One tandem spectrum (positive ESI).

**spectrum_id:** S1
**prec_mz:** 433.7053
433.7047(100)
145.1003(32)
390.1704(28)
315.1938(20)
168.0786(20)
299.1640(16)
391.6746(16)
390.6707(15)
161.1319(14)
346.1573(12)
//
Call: Fragments with one fitting formula: 161.1319 C12H17+. Eluted at 7.2 min.

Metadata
Species: Cyanobacteria
Acquired on: maXis
Study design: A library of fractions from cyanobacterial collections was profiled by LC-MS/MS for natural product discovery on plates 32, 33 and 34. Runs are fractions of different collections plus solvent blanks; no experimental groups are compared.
Title: Cyanobacteria Plate 32 33 34
Tags: cyanobacterial extracts
Repository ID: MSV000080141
